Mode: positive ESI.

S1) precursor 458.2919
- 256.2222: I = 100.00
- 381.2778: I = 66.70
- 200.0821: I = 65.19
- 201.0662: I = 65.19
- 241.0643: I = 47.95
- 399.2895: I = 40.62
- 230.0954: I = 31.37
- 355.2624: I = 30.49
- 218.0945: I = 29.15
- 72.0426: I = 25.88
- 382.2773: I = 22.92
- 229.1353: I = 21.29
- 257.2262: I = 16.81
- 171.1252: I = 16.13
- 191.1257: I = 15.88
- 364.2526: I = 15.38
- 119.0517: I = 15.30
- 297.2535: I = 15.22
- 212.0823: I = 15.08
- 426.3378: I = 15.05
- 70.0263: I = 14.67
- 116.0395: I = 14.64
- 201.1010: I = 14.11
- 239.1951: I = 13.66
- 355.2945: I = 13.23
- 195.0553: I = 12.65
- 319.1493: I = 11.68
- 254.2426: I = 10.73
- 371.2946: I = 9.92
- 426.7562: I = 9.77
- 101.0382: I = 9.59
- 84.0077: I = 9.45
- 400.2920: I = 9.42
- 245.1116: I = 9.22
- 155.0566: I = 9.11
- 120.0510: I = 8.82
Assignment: Fragments with one fitting formula: 101.0382 C8H5+, 84.0077 C3H2NO2+. It comes off at 3.6 min.

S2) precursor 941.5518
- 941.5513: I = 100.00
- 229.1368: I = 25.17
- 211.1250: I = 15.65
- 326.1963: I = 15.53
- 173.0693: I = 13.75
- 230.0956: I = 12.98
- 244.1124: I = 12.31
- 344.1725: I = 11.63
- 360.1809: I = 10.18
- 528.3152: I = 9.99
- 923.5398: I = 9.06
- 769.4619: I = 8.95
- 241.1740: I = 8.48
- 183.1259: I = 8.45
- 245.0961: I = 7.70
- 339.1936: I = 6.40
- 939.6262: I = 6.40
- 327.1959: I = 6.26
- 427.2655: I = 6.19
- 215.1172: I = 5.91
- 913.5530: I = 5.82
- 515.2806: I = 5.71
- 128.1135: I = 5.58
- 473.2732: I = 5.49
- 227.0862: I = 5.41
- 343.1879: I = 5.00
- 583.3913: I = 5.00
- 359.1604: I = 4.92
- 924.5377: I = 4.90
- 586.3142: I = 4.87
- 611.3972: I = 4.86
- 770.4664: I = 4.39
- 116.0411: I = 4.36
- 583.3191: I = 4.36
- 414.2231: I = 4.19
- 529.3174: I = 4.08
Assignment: Precursor loses H2O to 923.5398, CO to 913.5530. It comes off at 4.0 min.

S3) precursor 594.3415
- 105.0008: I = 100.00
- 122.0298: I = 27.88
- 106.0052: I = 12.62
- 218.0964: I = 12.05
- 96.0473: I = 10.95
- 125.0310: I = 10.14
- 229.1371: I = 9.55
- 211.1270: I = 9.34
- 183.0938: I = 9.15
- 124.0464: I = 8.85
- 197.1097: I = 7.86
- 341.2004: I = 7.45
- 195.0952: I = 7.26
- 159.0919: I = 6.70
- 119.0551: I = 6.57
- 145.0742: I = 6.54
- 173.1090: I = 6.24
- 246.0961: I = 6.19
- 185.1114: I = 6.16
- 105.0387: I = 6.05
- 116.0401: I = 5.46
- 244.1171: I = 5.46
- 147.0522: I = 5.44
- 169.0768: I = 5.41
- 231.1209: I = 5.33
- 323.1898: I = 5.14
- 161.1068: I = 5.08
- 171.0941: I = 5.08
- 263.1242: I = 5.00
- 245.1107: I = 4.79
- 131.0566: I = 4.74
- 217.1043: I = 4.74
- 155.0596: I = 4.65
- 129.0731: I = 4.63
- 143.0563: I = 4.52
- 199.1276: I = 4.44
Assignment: Fragments with one fitting formula: 161.1068 C10H13N2+, 159.0919 C10H11N2+. It comes off at 4.3 min.

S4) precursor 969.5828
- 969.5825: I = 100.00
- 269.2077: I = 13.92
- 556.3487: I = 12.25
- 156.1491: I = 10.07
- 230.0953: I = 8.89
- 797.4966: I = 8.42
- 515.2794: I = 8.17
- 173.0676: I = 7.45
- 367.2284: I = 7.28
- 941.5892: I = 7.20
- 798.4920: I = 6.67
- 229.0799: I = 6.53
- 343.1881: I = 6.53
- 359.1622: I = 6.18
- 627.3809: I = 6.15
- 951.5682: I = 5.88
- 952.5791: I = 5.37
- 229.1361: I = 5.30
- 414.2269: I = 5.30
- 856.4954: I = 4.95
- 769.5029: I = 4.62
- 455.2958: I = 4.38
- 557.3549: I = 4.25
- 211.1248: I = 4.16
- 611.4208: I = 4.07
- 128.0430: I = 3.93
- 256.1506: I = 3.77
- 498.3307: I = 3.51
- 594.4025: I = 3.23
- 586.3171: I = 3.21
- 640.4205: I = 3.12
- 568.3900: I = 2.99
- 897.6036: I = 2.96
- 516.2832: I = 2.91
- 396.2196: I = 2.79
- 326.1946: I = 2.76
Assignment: Precursor loses H2O to 951.5682. Fragments with one fitting formula: 156.1491 C8H18N3+. It comes off at 4.3 min.

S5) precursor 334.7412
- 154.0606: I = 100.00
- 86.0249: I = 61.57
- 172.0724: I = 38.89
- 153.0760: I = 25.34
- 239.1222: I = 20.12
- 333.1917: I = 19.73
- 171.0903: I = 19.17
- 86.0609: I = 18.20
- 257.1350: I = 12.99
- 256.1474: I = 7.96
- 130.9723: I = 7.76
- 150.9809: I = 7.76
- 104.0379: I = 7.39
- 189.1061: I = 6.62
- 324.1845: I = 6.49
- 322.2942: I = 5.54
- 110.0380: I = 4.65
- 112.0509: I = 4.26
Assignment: Unknown. It comes off at 4.8 min.

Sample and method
Source given for the study: Skin microbe isolates
Mass spectrometer: impact HD
Preparation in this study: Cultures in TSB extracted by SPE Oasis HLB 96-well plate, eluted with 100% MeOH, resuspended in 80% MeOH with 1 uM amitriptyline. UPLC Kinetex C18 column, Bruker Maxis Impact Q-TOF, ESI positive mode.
Sample: extract: SPE HLB, 100% MeOH elution; medium: TSB; setting: human skin isolate; material: culture extract of skin isolate
Title: Human Skin Microbiome Isolates
